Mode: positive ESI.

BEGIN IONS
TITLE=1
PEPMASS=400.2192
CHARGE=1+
70.065 756 C4H8N+
72.081 460 C4H10N+
84.045 130 C4H6NO+
84.081 102 C5H10N+
86.096 239 C5H12N+
87.055 73 C3H7N2O+
98.984 310
101.071 76 C4H9N2O+
110.071 108 C5H8N3+
115.087 31
116.071 41 C5H10NO2+
129.102 133 C6H13N2O+
136.062 64 C5H6N5+
143.118 38
155.010 999
155.081 30
156.077 118 C6H10N3O2+
169.097 68 C8H13N2O2+
171.113 87 C8H15N2O2+
173.021 91
175.119 117 C6H15N4O2+
187.108 864 C8H15N2O3+
195.076 61 C9H11N2O3+
214.119 82 C9H16N3O3+
229.047 127
234.978 73
247.058 69
302.009 32
END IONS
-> C17H30N5O6+; most likely C17H29N5O6 as [M+H]+. No structure assigned. (p = 0.89). It comes off at 26 s.
Ranked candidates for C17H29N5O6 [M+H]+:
  CC(NC(=O)C1CCCN1C(=O)C(CC(N)=O)NC(=O)C(N)C(C)C)C(=O)O (in silico), p=15%
  something else, p=85%

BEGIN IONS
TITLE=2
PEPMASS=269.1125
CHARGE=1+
60.045 459 C2H6NO+
87.055 29
110.071 322
119.049 26
121.084 23
123.044 41 C7H7O2+
136.062 208
136.076 406 C8H10NO+
137.046 999
138.050 27
147.044 29
156.077 90
165.055 346 C9H9O3+
166.059 20
178.086 38
182.081 600 C9H12NO3+ (C3H5NO2 lost)
183.085 28
223.108 183 C11H15N2O3+ (CH2O2 lost)
223.154 27
251.102 34
251.149 34
269.113 74 C12H17N2O5+ precursor
END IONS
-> [M+H]+ of C12H16N2O5; a weak lead is Ser-Tyr, NC(CO)C(=O)NC(Cc1ccc(O)cc1)C(=O)O or something close to it. Likely class: Carboxylic acids and derivatives. (p = 0.55). It comes off at 22 s.
Ranked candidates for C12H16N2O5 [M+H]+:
  Ser-Tyr, NC(CO)C(=O)NC(Cc1ccc(O)cc1)C(=O)O, p=55%
  something else, p=45%

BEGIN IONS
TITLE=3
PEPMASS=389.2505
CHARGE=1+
70.065 176 C4H8N+
72.081 117 C4H10N+
74.060 97 C3H8NO+
84.045 91 C4H6NO+
84.081 75 C5H10N+
86.097 999 C5H12N+
87.100 73
112.087 41 C5H10N3+
115.087 118 C5H11N2O+
129.102 135 C6H13N2O+
130.050 60 C5H8NO3+
131.118 68 C6H15N2O+
133.061 167 C4H9N2O3+
143.082 84 C6H11N2O2+
144.065 43 C6H10NO3+
147.076 84 C5H11N2O3+
161.092 53 C6H13N2O3+
175.119 105 C6H15N4O2+
187.144 43 C9H19N2O2+
225.124 38
232.141 60 C8H18N5O3+
241.129 103 C10H17N4O3+
242.151 58 C11H20N3O3+
246.145 81 C10H20N3O4+
258.157 47 C10H20N5O3+
271.177 44 C12H23N4O3+
276.166 406 C10H22N5O4+
389.251 640 C16H33N6O5+ precursor
END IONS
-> Best ion formula, uncertain: C16H33N6O5+. (p = 0.62). It comes off at 27 s.

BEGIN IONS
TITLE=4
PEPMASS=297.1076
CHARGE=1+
70.065 44 C4H8N+
84.081 76 C5H10N+
85.040 480 C3H5N2O+
87.055 91 C3H7N2O+
88.039 415 C3H6NO2+
98.024 50 C4H4NO2+
107.049 162 C7H7O+
119.049 138 C8H7O+
123.044 156 C7H7O2+
136.076 999 C8H10NO+
137.079 61
146.060 99 C9H8NO+
147.044 125 C9H7O2+
165.055 758 C9H9O3+
182.081 766 C9H12NO3+
188.070 68 C11H10NO2+
191.081 106 C10H11N2O2+
198.055 111 C12H8NO2+ (CH9NO4 lost)
206.081 59 C11H12NO3+ (C2H5NO3 lost)
216.066 426 C12H10NO3+ (CH7NO3 lost)
217.069 48
233.092 104 C12H13N2O3+ (CH2O2 + H2O lost)
237.087 238 C11H13N2O4+ (C2H4O2 lost)
251.102 371 C12H15N2O4+ (CH2O2 lost)
261.087 65 C13H13N2O4+ (2 H2O lost)
262.071 244 C13H12NO5+ (H2O + NH3 lost)
279.098 65 C13H15N2O5+ (H2O lost)
297.107 83 C13H17N2O6+ precursor
END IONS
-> [M+H]+ of C13H16N2O6; probably Aspartyltyrosine, NC(CC(=O)O)C(=O)NC(Cc1ccc(O)cc1)C(=O)O or a near isomer. Likely class: Carboxylic acids and derivatives. (p = 0.72). It comes off at 24 s.
Ranked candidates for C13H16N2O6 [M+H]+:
  Aspartyltyrosine, NC(CC(=O)O)C(=O)NC(Cc1ccc(O)cc1)C(=O)O, p=72%
  NC(CC(=O)NC(Cc1ccc(O)cc1)C(=O)O)C(=O)O, p=4%
  something else, p=24%

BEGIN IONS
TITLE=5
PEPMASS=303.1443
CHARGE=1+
70.065 48 C4H8N+
72.081 25
83.061 38
86.097 31
110.071 999 C5H8N3+
120.081 24
129.102 22
138.066 43 C6H8N3O+
156.077 120 C6H10N3O2+
175.119 26
212.118 26
257.140 61 C14H17N4O+ (CH2O2 lost)
285.134 89 C15H17N4O2+ (H2O lost)
303.145 102 C15H19N4O3+ precursor
END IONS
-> [M+H]+ of C15H18N4O3; a weak lead is Histidinyl-Phenylalanine, NC(Cc1cnc[nH]1)C(=O)NC(Cc1ccccc1)C(=O)O or something close to it. Likely class: Carboxylic acids and derivatives. (p = 0.52). It comes off at 23 s.
Ranked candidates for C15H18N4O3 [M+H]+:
  Histidinyl-Phenylalanine, NC(Cc1cnc[nH]1)C(=O)NC(Cc1ccccc1)C(=O)O, p=34%
  Phe-his, NC(Cc1ccccc1)C(=O)NC(Cc1cnc[nH]1)C(=O)O, p=5%
  something else, p=61%

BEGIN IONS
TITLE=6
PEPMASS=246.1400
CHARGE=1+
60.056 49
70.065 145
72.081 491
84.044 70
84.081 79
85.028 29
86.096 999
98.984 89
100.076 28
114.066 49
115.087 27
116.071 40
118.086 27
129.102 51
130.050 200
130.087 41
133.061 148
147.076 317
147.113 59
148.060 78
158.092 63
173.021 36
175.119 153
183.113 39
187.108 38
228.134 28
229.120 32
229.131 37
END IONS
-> Low-mass fragments fit 129.102 C6H13N2O+. It comes off at 19 s.

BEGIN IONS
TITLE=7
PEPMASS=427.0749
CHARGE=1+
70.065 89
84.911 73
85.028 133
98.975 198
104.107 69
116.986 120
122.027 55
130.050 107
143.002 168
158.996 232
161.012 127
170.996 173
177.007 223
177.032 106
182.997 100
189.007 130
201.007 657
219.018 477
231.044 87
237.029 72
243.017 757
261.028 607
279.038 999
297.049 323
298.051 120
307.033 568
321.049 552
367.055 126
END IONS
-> Ranked ion formulas (unconfirmed): C19H20N2NaO4S2+ (100% of fragment height). Losses from the precursor: C2H4O2 to 367.055. Low-mass fragments fit 130.050 C5H8NO3+, 104.107 C5H14NO+, 85.028 C4H5O2+, 70.065 C4H8N+. It comes off at 18 s.

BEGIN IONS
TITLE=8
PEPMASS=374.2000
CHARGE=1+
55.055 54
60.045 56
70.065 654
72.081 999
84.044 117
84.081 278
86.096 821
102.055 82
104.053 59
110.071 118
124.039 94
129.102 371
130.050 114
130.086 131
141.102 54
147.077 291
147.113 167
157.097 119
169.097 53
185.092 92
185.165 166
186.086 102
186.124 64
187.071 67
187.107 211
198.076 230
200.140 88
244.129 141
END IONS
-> Low-mass fragments fit 169.097 C8H13N2O2+, 157.097 C7H13N2O2+, 147.113 C6H15N2O2+, 147.077 C5H11N2O3+, 141.102 C7H13N2O+, 130.086 C6H12NO2+, 130.050 C5H8NO3+, 129.102 C6H13N2O+, 124.039 C6H6NO2+, 110.071 C5H8N3+, 102.055 C4H8NO2+, 86.096 C5H12N+, 84.081 C5H10N+, 84.044 C4H6NO+, 72.081 C4H10N+, 70.065 C4H8N+, 60.045 C2H6NO+, 55.055 C4H7+. Often a marker: 86.096 (leucine or isoleucine immonium), 84.081 (lysine or pipecolate immonium), 70.065 (proline immonium); isomers are possible. It comes off at 26 s.

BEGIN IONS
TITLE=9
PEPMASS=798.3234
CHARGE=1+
61.029 22
69.034 30
85.028 555 C4H5O2+
86.096 971 C5H12N+
87.100 25
91.039 46 C3H7O3+
97.028 136 C5H5O2+
109.028 40 C6H5O2+
127.039 273 C6H7O3+
132.102 999 C6H14NO2+
133.105 33
145.050 660 C6H9O4+
163.060 179 C6H11O5+
289.092 21
325.113 166 C12H21O10+
END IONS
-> Best ion formula, uncertain: C30H56NO23+. (p = 0.72). It comes off at 21 s.

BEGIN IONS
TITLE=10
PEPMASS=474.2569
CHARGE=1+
70.065 999 C4H8N+
72.081 200 C4H10N+
84.044 47 C4H6NO+
84.081 56 C5H10N+
86.096 746 C5H12N+
112.087 59 C5H10N3+
113.071 26
115.087 94 C5H11N2O+
129.102 109 C6H13N2O+
132.102 427 C6H14NO2+
141.102 490 C7H13N2O+
157.097 51 C7H13N2O2+
157.134 30
159.113 76 C7H15N2O2+
169.097 622 C8H13N2O2+
173.092 129 C7H13N2O3+
175.120 67 C6H15N4O2+
185.093 71 C8H13N2O3+
187.108 62 C8H15N2O3+
191.104 46 C7H15N2O4+
202.082 28
203.067 28
246.156 60 C9H20N5O3+
255.107 46 C9H19O8+
258.145 116 C11H20N3O4+
270.144 255 C12H20N3O4+
288.155 500 C12H22N3O5+
289.158 49
END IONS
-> Best ion formula, uncertain: C20H36N5O8+. (p = 0.67). It comes off at 25 s.
Ranked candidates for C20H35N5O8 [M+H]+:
  CC(NC(=O)C1CCCN1C(=O)C(CO)NC(=O)C(N)C(C)C)C(=O)NC(C(=O)O)C(C)O (in silico), p=15%
  something else, p=85%

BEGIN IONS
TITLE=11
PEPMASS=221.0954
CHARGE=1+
56.050 366 C3H6N+
60.045 62 C2H6NO+
61.011 96 C2H5S+
70.065 96 C4H8N+
72.081 319 C4H10N+
74.060 197 C3H8NO+
84.044 46 C4H6NO+
85.028 56 C4H5O2+
86.032 22
86.097 128 C5H12N+
87.033 25
87.100 51
102.055 37
104.053 999 C4H10NS+
110.071 23
120.081 38
127.087 193 C6H11N2O+ (C2H6O2S lost)
130.050 50 C5H8NO3+ (C3H9NS lost)
133.032 254 C5H9O2S+ (C3H8N2O lost)
136.076 72 C8H10NO+ (H7NO2S lost)
150.058 879 C5H12NO2S+ (C3H5NO lost)
156.077 34
158.060 85
173.092 140 C7H13N2O3+ (CH4S lost)
175.087 190
176.069 28
204.067 49
221.094 85 C8H17N2O3S+ precursor
END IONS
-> [M+H]+ of C8H16N2O3S; a weak lead is Alanyl-methionine, CSCCC(NC(=O)C(C)N)C(=O)O or something close to it. Likely class: Carboxylic acids and derivatives. (p = 0.55). It comes off at 25 s.
Ranked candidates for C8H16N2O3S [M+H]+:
  Alanyl-methionine, CSCCC(NC(=O)C(C)N)C(=O)O, p=55%
  something else, p=45%

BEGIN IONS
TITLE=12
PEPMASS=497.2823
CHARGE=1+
70.065 544 C4H8N+
84.081 126 C5H10N+
85.028 87 C4H5O2+
112.087 75 C5H10N3+
115.087 104 C5H11N2O+
116.071 61 C5H10NO2+
127.039 39 C6H7O3+
127.087 76 C6H11N2O+
129.102 331 C6H13N2O+
140.082 63 C6H10N3O+
141.102 203 C7H13N2O+
155.082 134 C7H11N2O2+
158.092 44 C6H12N3O2+
169.097 105 C8H13N2O2+
175.119 119 C6H15N4O2+
208.108 73 C10H14N3O2+
212.139 97 C10H18N3O2+
216.135 40 C9H18N3O3+
255.145 136 C11H19N4O3+
259.058 47
269.160 62 C12H21N4O3+
310.176 49 C15H24N3O4+
312.165 77 C11H20N8O3+•
326.183 43 C14H24N5O4+
409.221 67
479.272 78 C21H35N8O5+ (H2O lost)
480.255 77 C21H34N7O6+ (NH3 lost)
497.283 999 C21H37N8O6+ precursor
END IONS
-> [M+H]+ of C21H36N8O6; a weak lead is Enterostatin, CC(N)C(=O)N1CCCC1C(=O)NCC(=O)N1CCCC1C(=O)NC(CCCNC(=N)N)C(=O)O or something close to it. Likely class: Polypeptides. (p = 0.57). It comes off at 19 s.
Ranked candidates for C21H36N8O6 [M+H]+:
  Enterostatin, CC(N)C(=O)N1CCCC1C(=O)NCC(=O)N1CCCC1C(=O)NC(CCCNC(=N)N)C(=O)O, p=57%
  something else, p=43%

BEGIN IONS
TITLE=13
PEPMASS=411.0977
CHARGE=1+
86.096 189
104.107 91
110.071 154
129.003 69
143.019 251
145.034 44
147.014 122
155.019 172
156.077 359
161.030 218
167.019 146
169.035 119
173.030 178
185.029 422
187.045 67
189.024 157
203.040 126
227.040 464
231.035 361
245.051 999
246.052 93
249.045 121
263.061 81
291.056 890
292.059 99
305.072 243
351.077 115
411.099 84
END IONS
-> Losses from the precursor: C2H4O2 to 351.077, C6H10O5 to 249.045, C6H12O6 to 231.035. Low-mass fragments fit 156.077 C6H10N3O2+, 110.071 C5H8N3+, 104.107 C5H14NO+, 86.096 C5H12N+. Often a marker: 110.071 (histidine immonium), 86.096 (leucine or isoleucine immonium); isomers are possible. It comes off at 19 s.

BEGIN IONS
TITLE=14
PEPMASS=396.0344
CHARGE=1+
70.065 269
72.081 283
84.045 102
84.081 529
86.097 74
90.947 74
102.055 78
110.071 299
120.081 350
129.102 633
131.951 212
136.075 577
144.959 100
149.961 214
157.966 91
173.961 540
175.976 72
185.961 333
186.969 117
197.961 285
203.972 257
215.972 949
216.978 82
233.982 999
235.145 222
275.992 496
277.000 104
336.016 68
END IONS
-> Likely inorganic or metal-containing ion. A better scan would help confirm this. (p = 0.78). It comes off at 26 s.

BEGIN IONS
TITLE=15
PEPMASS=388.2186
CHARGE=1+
70.065 56 C4H8N+
72.081 51 C4H10N+
83.061 21
84.044 110 C4H6NO+
84.081 69 C5H10N+
86.096 999 C5H12N+
87.100 23
101.071 45 C4H9N2O+
110.071 64 C5H8N3+
129.066 39
129.102 107 C6H13N2O+
130.050 159 C5H8NO3+
131.118 327 C6H15N2O+
147.076 275 C5H11N2O3+
175.119 91 C6H15N4O2+
196.144 22
197.129 28
208.097 68 C11H14NO3+
214.155 28
223.071 26
225.124 113 C11H17N2O3+
240.099 33
241.081 49 C10H13N2O5+
242.150 279 C11H20N3O3+
257.124 120 C10H17N4O4+
258.108 74 C10H16N3O5+
275.134 26
END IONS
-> [M+H]+ of C16H29N5O6; a weak lead is Leu-Gln-Gln, CC(C)CC(N)C(=O)NC(CCC(N)=O)C(=O)NC(CCC(N)=O)C(=O)O or something close to it. Likely class: Polypeptides. (p = 0.52). It comes off at 20 s.
Ranked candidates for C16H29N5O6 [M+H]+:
  Leu-Gln-Gln, CC(C)CC(N)C(=O)NC(CCC(N)=O)C(=O)NC(CCC(N)=O)C(=O)O, p=18%
  something else, p=82%

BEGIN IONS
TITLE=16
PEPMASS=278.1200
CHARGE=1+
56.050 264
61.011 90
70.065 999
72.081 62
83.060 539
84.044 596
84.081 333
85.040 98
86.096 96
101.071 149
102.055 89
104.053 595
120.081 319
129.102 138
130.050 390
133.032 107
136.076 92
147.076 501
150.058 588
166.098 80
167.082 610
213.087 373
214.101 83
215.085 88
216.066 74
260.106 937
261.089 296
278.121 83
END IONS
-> Low-mass fragments fit 136.076 C8H10NO+, 120.081 C8H10N+, 102.055 C4H8NO2+, 86.096 C5H12N+, 84.081 C5H10N+, 84.044 C4H6NO+, 72.081 C4H10N+, 70.065 C4H8N+, 56.050 C3H6N+. Often a marker: 120.081 (phenylalanine immonium), 84.081 (lysine or pipecolate immonium), 84.044 (glutamate or glutamine fragment); isomers are possible. It comes off at 23 s.

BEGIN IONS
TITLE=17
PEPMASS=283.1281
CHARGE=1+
56.050 83 C3H6N+
58.066 40
70.065 23
74.060 999 C3H8NO+
84.044 39
101.071 31
110.071 27
119.049 22
120.081 67 C8H10N+
121.065 40 C8H9O+
121.084 71
123.044 28
136.076 346 C8H10NO+
147.044 25
150.077 28
152.057 68
165.055 289 C9H9O3+
170.092 36
182.081 547 C9H12NO3+
183.084 22
237.123 102 C12H17N2O3+ (CH2O2 lost)
265.118 52 C13H17N2O4+ (H2O lost)
283.128 116 C13H19N2O5+ precursor
END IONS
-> [M+H]+ of C13H18N2O5; probably Thr-Tyr, CC(O)C(N)C(=O)NC(Cc1ccc(O)cc1)C(=O)O or a near isomer. Likely class: Carboxylic acids and derivatives. (p = 0.76). It comes off at 24 s.
Ranked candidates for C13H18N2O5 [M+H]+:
  Thr-Tyr, CC(O)C(N)C(=O)NC(Cc1ccc(O)cc1)C(=O)O, p=76%
  something else, p=24%

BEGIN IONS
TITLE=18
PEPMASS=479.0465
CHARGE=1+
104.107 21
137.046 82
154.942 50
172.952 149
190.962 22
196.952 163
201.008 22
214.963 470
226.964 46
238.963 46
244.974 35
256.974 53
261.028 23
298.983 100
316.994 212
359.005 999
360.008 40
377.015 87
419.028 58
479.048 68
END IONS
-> Likely inorganic or metal-containing ion. A better scan would help confirm this. (p = 0.78). It comes off at 19 s.

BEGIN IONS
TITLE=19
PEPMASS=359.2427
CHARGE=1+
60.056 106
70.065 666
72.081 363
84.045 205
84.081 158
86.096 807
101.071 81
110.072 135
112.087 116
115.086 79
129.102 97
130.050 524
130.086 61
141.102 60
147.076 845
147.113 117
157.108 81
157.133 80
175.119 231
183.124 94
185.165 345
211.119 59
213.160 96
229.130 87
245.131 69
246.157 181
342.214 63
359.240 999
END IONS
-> Low-mass fragments fit 157.133 C8H17N2O+, 157.108 C6H13N4O+, 147.113 C6H15N2O2+, 147.076 C5H11N2O3+, 141.102 C7H13N2O+, 130.086 C6H12NO2+, 130.050 C5H8NO3+, 129.102 C6H13N2O+, 115.086 C5H11N2O+, 112.087 C5H10N3+, 110.072 C5H8N3+, 101.071 C4H9N2O+, 86.096 C5H12N+, 84.081 C5H10N+, 84.045 C4H6NO+, 72.081 C4H10N+, 70.065 C4H8N+. Often a marker: 110.072 (histidine immonium), 86.096 (leucine or isoleucine immonium), 84.081 (lysine or pipecolate immonium); isomers are possible. It comes off at 25 s.

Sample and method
Organism: Mus musculus
Acquired on: Q Exactive
Preparation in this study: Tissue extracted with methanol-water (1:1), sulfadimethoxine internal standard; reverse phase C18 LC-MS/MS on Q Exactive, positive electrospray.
Extract: methanol-water (1:1)
Method: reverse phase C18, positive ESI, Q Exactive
Material: stomach
Data set: ABX 3D Mouse Plates 1-16
Tags: 3DMouse
Accession: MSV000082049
